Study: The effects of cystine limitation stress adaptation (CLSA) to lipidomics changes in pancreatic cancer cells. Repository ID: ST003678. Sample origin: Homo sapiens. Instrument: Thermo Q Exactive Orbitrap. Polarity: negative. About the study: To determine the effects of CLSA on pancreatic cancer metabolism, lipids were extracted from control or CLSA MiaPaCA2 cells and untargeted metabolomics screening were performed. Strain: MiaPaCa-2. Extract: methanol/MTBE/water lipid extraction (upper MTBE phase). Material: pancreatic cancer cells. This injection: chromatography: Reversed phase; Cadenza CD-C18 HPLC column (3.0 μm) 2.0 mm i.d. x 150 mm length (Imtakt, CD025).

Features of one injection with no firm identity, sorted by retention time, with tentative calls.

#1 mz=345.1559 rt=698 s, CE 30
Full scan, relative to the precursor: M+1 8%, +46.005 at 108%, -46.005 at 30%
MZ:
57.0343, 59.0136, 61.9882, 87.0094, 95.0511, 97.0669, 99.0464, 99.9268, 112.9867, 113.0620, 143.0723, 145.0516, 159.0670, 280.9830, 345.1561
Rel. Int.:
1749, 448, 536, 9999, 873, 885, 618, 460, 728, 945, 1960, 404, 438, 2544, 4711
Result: Best ion formula, uncertain: C16H25O8-. The call may need more than this one scan. Confidence 0.67.
Peak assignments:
m/z 57.0343 C3H5O-
m/z 59.0136 C2H3O2-
m/z 87.0094 C3H3O3-
m/z 95.0511 C6H7O-
m/z 97.0669 C6H9O-
m/z 143.0723 C7H11O3-
m/z 145.0516 C6H9O4-
m/z 159.0670 C7H11O4-
m/z 345.1561 C16H25O8- (precursor)

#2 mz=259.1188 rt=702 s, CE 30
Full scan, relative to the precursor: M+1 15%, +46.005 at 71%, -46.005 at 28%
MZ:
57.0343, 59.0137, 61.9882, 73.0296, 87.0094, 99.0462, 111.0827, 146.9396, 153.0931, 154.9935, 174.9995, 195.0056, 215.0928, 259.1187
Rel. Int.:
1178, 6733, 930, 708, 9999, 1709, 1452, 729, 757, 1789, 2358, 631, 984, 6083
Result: Best ion formula, uncertain: C12H19O6-. Confidence 0.82.
Peak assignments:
m/z 57.0343 C3H5O-
m/z 59.0137 C2H3O2-
m/z 73.0296 C3H5O2-
m/z 87.0094 C3H3O3-
m/z 99.0462 C5H7O2-
m/z 153.0931 C9H13O2-
m/z 215.0928 C10H15O5- loss of C2H4O
m/z 259.1187 C12H19O6- (precursor)

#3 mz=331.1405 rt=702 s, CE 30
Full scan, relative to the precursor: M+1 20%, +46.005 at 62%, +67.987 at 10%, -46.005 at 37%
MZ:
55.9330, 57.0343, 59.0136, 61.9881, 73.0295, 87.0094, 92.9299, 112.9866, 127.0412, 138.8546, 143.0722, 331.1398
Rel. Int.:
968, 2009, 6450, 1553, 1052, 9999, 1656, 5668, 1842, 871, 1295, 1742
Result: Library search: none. Formula: undetermined. By mass alone: 143.0722 C7H11O3-, 87.0094 C3H3O3-, 73.0295 C3H5O2-, 59.0136 C2H3O2-, 57.0343 C3H5O-.

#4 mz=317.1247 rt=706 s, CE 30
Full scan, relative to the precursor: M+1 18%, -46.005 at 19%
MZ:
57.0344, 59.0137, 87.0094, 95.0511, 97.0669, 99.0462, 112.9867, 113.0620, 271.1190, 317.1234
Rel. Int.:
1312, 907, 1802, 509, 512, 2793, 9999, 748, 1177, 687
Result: Best ion formula, uncertain: C14H21O8-. The call may need more than this one scan.

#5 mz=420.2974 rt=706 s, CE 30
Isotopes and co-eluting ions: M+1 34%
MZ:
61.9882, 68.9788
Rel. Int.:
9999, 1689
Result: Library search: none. Formula candidates: C21H42NO7-, score 0.80.

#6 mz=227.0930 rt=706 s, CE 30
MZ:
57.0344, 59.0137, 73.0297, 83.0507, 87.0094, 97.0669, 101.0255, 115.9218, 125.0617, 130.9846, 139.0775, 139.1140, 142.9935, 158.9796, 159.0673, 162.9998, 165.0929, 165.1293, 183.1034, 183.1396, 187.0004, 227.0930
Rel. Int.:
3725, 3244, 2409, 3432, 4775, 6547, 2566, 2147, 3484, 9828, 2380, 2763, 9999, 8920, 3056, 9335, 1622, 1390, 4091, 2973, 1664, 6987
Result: Best ion formula, uncertain: C11H15O5-. Another ion of the same compound would help confirm this. The spectrum may be mixed.

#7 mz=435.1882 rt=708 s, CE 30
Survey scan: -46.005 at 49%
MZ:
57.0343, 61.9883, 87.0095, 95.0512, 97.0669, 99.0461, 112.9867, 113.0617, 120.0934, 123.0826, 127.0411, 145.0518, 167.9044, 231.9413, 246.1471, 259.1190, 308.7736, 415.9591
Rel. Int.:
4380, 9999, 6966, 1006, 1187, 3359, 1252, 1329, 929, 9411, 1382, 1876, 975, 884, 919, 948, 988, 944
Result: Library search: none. Formula: undetermined. By mass alone: 87.0095 C3H3O3-, 57.0343 C3H5O-.

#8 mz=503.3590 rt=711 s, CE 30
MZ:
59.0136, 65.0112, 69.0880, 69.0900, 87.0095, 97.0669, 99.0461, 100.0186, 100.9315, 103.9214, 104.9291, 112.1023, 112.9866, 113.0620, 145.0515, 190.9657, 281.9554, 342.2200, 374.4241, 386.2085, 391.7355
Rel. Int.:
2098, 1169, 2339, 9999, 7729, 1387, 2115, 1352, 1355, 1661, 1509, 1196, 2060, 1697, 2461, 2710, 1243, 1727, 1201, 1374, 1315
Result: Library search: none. Formula: undetermined. By mass alone: 87.0095 C3H3O3-, 59.0136 C2H3O2-.

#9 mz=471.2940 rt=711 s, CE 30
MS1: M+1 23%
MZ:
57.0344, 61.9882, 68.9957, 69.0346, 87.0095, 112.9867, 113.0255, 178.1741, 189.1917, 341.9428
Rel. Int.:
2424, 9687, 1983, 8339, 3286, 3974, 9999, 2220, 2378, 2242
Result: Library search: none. Formula: undetermined. By mass alone: 87.0095 C3H3O3-, 69.0346 C4H5O-, 57.0344 C3H5O-.

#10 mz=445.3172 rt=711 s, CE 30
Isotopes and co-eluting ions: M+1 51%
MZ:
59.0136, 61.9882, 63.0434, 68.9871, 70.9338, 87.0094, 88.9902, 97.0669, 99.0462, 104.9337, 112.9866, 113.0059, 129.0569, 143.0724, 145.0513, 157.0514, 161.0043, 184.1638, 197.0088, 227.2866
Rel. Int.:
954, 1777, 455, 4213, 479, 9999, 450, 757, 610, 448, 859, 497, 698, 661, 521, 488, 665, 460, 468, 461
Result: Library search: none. Formula: undetermined. By mass alone: 87.0094 C3H3O3-, 59.0136 C2H3O2-.

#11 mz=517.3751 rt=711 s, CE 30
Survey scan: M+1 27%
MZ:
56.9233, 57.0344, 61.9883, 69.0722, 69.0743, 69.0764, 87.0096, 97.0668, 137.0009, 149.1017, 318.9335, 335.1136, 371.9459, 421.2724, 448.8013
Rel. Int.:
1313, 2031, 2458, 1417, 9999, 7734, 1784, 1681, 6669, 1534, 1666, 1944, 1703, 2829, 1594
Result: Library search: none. Formula: undetermined. By mass alone: 87.0096 C3H3O3-, 57.0344 C3H5O-.

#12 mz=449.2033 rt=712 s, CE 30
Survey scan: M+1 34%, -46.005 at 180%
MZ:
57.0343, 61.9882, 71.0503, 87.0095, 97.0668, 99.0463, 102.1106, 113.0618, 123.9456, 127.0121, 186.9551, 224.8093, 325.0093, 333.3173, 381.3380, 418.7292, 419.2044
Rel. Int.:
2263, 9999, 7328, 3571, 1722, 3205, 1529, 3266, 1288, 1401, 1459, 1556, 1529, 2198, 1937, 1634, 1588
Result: Best ion formula, uncertain: C20H33O11-. Another ion of the same compound would help confirm this. Much of the strong signal is not assigned to this ion.

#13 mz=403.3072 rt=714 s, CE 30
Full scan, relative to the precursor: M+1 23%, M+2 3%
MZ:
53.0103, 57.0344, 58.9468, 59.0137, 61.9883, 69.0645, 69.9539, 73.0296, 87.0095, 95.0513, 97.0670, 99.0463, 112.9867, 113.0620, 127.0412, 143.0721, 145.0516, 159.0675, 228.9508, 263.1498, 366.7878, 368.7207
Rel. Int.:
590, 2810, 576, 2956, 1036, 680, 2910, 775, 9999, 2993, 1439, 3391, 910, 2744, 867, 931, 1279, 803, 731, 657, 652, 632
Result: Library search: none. Formula: undetermined. By mass alone: 143.0721 C7H11O3-, 87.0095 C3H3O3-, 73.0296 C3H5O2-, 59.0137 C2H3O2-, 57.0344 C3H5O-.

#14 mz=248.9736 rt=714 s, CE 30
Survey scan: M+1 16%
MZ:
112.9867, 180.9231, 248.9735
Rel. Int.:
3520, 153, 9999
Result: Likely inorganic or metal-containing ion. A better scan would help confirm this. Confidence 0.78.

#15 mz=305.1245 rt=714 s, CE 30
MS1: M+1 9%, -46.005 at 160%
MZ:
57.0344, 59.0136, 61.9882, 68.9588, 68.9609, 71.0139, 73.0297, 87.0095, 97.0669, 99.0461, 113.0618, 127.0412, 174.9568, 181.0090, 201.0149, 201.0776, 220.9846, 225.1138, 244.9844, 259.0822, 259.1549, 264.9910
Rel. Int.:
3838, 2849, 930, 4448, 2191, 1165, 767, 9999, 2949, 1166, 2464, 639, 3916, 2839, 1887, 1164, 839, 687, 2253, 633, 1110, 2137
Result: Best ion formula, uncertain: C13H21O8-. Another ion of the same compound would help confirm this. Confidence 0.80.
Peak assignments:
m/z 57.0344 C3H5O-
m/z 59.0136 C2H3O2-
m/z 71.0139 C3H3O2-
m/z 73.0297 C3H5O2-
m/z 87.0095 C3H3O3-
m/z 97.0669 C6H9O-
m/z 99.0461 C5H7O2-
m/z 113.0618 C6H9O2-
m/z 127.0412 C6H7O3-
m/z 201.0776 C9H13O5-
m/z 225.1138 C12H17O4- loss of CH4O4
m/z 259.0822 C11H15O7- loss of C2H6O

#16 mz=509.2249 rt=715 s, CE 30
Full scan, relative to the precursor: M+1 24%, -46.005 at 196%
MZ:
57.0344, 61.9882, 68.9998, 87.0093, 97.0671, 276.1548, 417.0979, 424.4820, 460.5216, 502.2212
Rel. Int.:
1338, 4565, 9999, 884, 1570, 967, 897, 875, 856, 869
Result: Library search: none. Formula: undetermined. By mass alone: 87.0093 C3H3O3-, 57.0344 C3H5O-.

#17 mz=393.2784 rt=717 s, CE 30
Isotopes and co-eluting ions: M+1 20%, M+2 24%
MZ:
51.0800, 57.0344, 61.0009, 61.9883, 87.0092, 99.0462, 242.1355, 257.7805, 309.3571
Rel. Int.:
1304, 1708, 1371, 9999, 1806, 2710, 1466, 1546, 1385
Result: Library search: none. Formula candidates: C19H41N2O4S-, score 0.21. By mass alone: 87.0092 C3H3O3-, 57.0344 C3H5O-.

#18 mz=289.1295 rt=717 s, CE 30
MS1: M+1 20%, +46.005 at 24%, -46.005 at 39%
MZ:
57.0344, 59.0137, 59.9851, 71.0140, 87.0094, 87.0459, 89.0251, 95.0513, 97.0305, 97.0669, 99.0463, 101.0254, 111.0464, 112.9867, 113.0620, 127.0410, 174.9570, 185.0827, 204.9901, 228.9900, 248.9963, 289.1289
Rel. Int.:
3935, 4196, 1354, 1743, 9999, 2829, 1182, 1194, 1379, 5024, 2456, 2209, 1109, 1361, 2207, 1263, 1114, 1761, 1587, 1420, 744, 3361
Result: Best ion formula, uncertain: C13H21O7-. Confidence 0.72.
Peak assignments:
m/z 57.0344 C3H5O-
m/z 59.0137 C2H3O2-
m/z 71.0140 C3H3O2-
m/z 87.0094 C3H3O3-
m/z 87.0459 C4H7O2-
m/z 89.0251 C3H5O3-
m/z 95.0513 C6H7O-
m/z 97.0305 C5H5O2-
m/z 97.0669 C6H9O-
m/z 101.0254 C4H5O3-
m/z 127.0410 C6H7O3-
m/z 185.0827 C9H13O4-
m/z 289.1289 C13H21O7- (precursor)

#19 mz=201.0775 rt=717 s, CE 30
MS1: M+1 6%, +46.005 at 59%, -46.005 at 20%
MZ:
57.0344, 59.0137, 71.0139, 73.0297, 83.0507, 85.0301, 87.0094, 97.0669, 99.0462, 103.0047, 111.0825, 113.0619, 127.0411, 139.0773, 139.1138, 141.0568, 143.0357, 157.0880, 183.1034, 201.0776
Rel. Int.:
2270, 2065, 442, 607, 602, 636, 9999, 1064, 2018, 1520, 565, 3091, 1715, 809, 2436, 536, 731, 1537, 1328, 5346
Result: Best ion formula, uncertain: C9H13O5-. Confidence 0.85.
Peak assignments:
m/z 57.0344 C3H5O-
m/z 59.0137 C2H3O2-
m/z 71.0139 C3H3O2-
m/z 73.0297 C3H5O2-
m/z 83.0507 C5H7O-
m/z 85.0301 C4H5O2-
m/z 87.0094 C3H3O3-
m/z 97.0669 C6H9O-
m/z 99.0462 C5H7O2-
m/z 103.0047 C3H3O4- loss of C6H10O
m/z 111.0825 C7H11O- loss of C2H2O4
m/z 113.0619 C6H9O2- loss of C3H4O3
m/z 127.0411 C6H7O3- loss of C3H6O2
m/z 139.0773 C8H11O2- loss of CH2O3
m/z 141.0568 C7H9O3- loss of C2H4O2
m/z 143.0357 C6H7O4- loss of C3H6O
m/z 157.0880 C8H13O3- loss of CO2
m/z 201.0776 C9H13O5- (precursor)

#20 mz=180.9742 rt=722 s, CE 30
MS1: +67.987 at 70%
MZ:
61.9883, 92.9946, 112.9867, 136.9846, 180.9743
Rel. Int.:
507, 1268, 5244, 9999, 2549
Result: Likely inorganic or metal-containing ion. Confidence 0.80.

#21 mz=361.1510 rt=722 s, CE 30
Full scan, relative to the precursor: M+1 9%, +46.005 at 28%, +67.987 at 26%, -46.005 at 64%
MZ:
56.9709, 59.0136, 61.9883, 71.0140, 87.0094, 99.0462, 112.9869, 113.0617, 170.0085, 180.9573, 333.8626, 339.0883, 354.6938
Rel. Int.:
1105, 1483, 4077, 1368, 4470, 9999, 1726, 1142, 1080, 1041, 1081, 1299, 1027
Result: Best ion formula, uncertain: C16H25O9-. A better scan would help confirm this. Confidence 0.73.
Peak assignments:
m/z 59.0136 C2H3O2-
m/z 71.0140 C3H3O2-
m/z 87.0094 C3H3O3-
m/z 99.0462 C5H7O2-
m/z 113.0617 C6H9O2-

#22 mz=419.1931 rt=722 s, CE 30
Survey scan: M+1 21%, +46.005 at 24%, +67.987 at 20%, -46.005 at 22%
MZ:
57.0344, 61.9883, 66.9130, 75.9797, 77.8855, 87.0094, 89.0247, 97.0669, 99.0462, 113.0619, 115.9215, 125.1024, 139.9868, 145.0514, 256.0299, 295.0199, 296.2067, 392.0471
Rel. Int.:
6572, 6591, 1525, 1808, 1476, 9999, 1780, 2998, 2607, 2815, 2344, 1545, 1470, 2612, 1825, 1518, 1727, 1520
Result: Probably not a sample metabolite as such: magnesium adduct ion, MgC18H34NO6Cl-. Confidence 0.55.
